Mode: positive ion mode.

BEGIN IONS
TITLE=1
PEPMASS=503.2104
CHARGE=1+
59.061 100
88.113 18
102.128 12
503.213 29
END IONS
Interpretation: Small ions: 102.128 C6H16N+, 88.113 C5H14N+, 59.061 C2H7N2+. Formula: undetermined. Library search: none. It comes off at 114 s.

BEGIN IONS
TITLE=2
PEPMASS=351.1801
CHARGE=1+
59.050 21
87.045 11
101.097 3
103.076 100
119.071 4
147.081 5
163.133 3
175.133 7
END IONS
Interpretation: C19H27O6+; most likely C19H26O6 as [M+H]+. No structure assigned. It comes off at 117 s.
Assigned peaks: 59.050: C3H7O+ | 87.045: C4H7O2+ | 103.076: C5H11O2+ | 147.081: C10H11O+ | 175.133: C9H19O3+
Candidates for C19H26O6 [M+H]+, with the chance of each: COCCOCCOc1cccc2c(OCCOCCO)cccc12, p=0.39 | not listed, p=0.61

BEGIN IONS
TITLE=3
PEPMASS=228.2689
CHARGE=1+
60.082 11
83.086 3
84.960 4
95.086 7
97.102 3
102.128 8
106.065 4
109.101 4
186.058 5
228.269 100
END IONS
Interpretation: Ion formula C15H34N+; adduct and structure open. It comes off at 141 s.

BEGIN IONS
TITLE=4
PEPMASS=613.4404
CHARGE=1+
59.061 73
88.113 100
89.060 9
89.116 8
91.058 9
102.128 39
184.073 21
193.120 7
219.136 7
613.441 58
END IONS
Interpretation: Small ions: 102.128 C6H16N+, 89.060 C4H9O2+, 88.113 C5H14N+, 59.061 C2H7N2+. Formula: undetermined. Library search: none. It comes off at 145 s.

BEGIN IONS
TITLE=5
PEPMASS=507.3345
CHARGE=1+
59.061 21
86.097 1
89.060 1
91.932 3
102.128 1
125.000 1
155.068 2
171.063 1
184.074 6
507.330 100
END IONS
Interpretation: Small ions: 102.128 C6H16N+, 89.060 C4H9O2+, 86.097 C5H12N+, 59.061 C2H7N2+. Formula: undetermined. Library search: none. It comes off at 201 s.

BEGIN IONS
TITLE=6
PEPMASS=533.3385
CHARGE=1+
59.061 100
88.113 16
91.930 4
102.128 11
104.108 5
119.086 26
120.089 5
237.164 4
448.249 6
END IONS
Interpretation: Small ions: 119.086 C9H11+, 104.108 C5H14NO+, 102.128 C6H16N+, 88.113 C5H14N+, 59.061 C2H7N2+. Formula candidates: C33H45N2O4+ (score 0.15, explains 87%). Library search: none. It comes off at 226 s.

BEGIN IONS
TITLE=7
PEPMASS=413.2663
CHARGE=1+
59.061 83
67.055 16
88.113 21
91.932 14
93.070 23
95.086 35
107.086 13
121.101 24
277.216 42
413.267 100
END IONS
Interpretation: Best ion formula, uncertain: C19H42O7P+. Possibly formed in the source. It comes off at 240 s.
Assigned peaks: 67.055: C5H7+ | 93.070: C7H9+ | 95.086: C7H11+ | 107.086: C8H11+ | 121.101: C9H13+ | 277.216: C18H29O2+ | 413.267: precursor

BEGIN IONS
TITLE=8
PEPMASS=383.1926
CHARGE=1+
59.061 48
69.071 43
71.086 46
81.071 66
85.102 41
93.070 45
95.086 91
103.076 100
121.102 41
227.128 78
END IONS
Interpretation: Small ions: 121.102 C9H13+, 95.086 C7H11+, 93.070 C7H9+, 85.102 C6H13+, 81.071 C6H9+, 71.086 C5H11+, 69.071 C5H9+, 59.061 C2H7N2+. Formula: undetermined. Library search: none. It comes off at 241 s.

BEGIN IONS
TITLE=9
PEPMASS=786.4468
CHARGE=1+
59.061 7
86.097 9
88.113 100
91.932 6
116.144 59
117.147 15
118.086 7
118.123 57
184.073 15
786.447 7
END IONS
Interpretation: Small ions: 118.123 C6H16NO+, 118.086 C5H12NO2+, 116.144 C7H18N+, 88.113 C5H14N+, 86.097 C5H12N+, 59.061 C2H7N2+. Formula: undetermined. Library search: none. It comes off at 260 s.

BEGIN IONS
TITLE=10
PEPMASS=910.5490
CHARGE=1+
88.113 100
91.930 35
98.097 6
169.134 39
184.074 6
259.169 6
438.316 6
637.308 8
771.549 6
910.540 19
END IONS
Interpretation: Small ions: 98.097 C6H12N+, 88.113 C5H14N+. Formula: undetermined. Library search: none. It comes off at 287 s.

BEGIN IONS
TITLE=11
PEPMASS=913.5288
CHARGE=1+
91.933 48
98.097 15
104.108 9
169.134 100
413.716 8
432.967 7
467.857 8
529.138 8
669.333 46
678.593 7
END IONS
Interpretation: Small ions: 104.108 C5H14NO+, 98.097 C6H12N+. Formula: undetermined. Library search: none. It comes off at 294 s.

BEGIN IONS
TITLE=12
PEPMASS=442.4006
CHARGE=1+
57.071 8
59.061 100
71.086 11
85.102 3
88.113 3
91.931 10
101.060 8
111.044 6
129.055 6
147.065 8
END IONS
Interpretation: Best ion formula, uncertain: C27H53O4+. The selected precursor is its M+1 isotope peak. It comes off at 363 s.

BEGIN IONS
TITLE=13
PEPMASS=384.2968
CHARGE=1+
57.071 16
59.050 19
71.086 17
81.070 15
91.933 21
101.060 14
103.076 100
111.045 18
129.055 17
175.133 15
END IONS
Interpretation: Best ion formula, uncertain: C18H42NO7+. It comes off at 442 s.
Assigned peaks: 57.071: C4H9+ | 59.050: C3H7O+ | 71.086: C5H11+ | 81.070: C6H9+ | 101.060: C5H9O2+ | 103.076: C5H11O2+ | 111.045: C6H7O2+ | 129.055: C6H9O3+ | 175.133: C9H19O3+
Candidates for C18H38O7 [M+NH4]+, with the chance of each: COCCOCC(COCCOC)(COCCOC)COC(C)(C)C, p=0.04 | CCCCOCCOCCOCOCOCCOCCOCCCC (in silico), p=0.04 | CCCCCOCCOCCOCCOCCOCCOCCOC, p=0.04 | not listed, p=0.88

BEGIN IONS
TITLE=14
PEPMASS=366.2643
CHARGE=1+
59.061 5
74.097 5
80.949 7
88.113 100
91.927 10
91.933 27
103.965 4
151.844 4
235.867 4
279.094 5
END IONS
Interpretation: Best ion formula, uncertain: C21H36NO4+. It comes off at 589 s.
Assigned peaks: 74.097: C4H12N+ | 88.113: C5H14N+

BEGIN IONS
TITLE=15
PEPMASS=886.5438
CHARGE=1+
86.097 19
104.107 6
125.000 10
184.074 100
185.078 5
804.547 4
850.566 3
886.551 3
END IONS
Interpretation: Small ions: 104.107 C5H14NO+, 86.097 C5H12N+. Formula: undetermined. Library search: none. It comes off at 743 s.

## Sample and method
Organism: Homo sapiens
Instrument: Q-Exactive
Preparation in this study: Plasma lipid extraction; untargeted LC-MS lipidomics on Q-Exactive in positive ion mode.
Method: positive mode LC-MS, Q-Exactive
Material: plasma
Clinical group: early-stage lung cancer
Dataset: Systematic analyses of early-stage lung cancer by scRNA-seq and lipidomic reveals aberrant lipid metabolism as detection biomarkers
